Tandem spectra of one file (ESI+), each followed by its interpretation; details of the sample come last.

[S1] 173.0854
{"peak_mz": [71.0601,76.0211,103.0321,130.0647,158.0627,173.0853], "rel_int": [480,1559,2771,1250,640,10000], "ion": ["C3H7N2+","C2H6NS+ loss of C4H7N3","C3H7N2S+ loss of C3H6N2","","","C6H13N4S+ (precursor)"]}
Interpretation: Likely 3-N,3-N,5-N,5-N-tetramethyl-1,2,4-thiadiazole-3,5-diamine, CN(C)c1nsc(N(C)C)n1 (C6H12N4S, [M+H]+). Class: Organonitrogen compounds. Observed at 204 s.
Structure candidates for C6H12N4S [M+H]+, most likely first: 0.74 3-N,3-N,5-N,5-N-tetramethyl-1,2,4-thiadiazole-3,5-diamine, CN(C)c1nsc(N(C)C)n1; 0.26 other

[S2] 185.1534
{"peak_mz": [69.0697,81.0698,83.0855,93.0700,97.0645,107.0855,111.0803,125.1323,149.1325,167.1428], "rel_int": [3123,2576,5664,2666,1929,2947,2632,4238,10000,6855], "ion": ["C5H9+","C6H9+","C6H11+","C7H9+ loss of C4H12O2","C6H9O+ loss of C5H12O","C8H11+ loss of C3H10O2","C7H11O+ loss of C4H10O","C9H17+ loss of C2H4O2","C11H17+ loss of 2 H2O","C11H19O+ loss of H2O"]}
Interpretation: Tentatively delta-Undecalactone, CCCCCCC1CCCC(=O)O1 or a related isomer (C11H20O2, [M+H]+). Class: Lactones. Observed at 609 s.
Structure candidates for C11H20O2 [M+H]+, most likely first: 0.50 delta-Undecalactone, CCCCCCC1CCCC(=O)O1; 0.11 CCCCCCC1(C)CCC(=O)O1; 0.06 5-Hexyl-4-methyldihydrofuran-2(3H)-one, CCCCCCC1OC(=O)CC1C; 0.05 4-methyl-6-pentyloxan-2-one, CCCCCC1CC(C)CC(=O)O1; 0.04 4-octyloxetan-2-one, CCCCCCCCC1CC(=O)O1; 0.24 other

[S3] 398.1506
{"peak_mz": [182.0492,183.0511,194.0499,231.0699,248.0966,266.1064,267.1091,398.1503], "rel_int": [10000,763,391,468,1490,7617,1017,4556], "ion": ["C6H8N5S+","","","C11H11N4S+","C11H14N5S+","C11H16N5OS+","","C16H24N5O5S+ (precursor)"]}
Interpretation: Tentatively 2-Methylthioribosyl-trans-zeatin, CSc1nc(NCC=C(C)CO)c2ncn(C3OC(CO)C(O)C3O)c2n1 (C16H23N5O5S, [M+H]+). Observed at 297 s.
Structure candidates for C16H23N5O5S [M+H]+, most likely first: 0.70 2-Methylthioribosyl-trans-zeatin, CSc1nc(NCC=C(C)CO)c2ncn(C3OC(CO)C(O)C3O)c2n1; 0.30 other

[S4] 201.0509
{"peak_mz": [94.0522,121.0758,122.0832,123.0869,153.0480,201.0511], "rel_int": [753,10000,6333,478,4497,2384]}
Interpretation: Neutral losses: CH4S to 153.0480. Formula candidates: C8H13N2S2+ (score 0.55, explains 93%). The first would be C8H12N2S2 as [M+H]+. If C8H13N2S2+: fragments: 153.0480 C7H9N2S+, 121.0758 C7H9N2+. Observed at 390 s.

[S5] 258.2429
{"peak_mz": [212.2370,213.2400,258.2422], "rel_int": [10000,1411,2141], "ion": ["C14H30N+ loss of CH2O2","","C15H32NO2+ (precursor)"]}
Interpretation: Ion C15H32NO2+, likely [M+H]+ of C15H31NO2; structure open. Observed at 568 s.
Structure candidates for C15H31NO2 [M+H]+, most likely first: 0.14 2-aminopentadecanoic acid, CCCCCCCCCCCCCC(N)C(=O)O; 0.86 other

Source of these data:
Source: Burkholderia
Mass spectrometer: impact
Sample: extract: ethyl acetate; time: 48 h; medium: LB
Title: Burkholderia trimethoprim LB
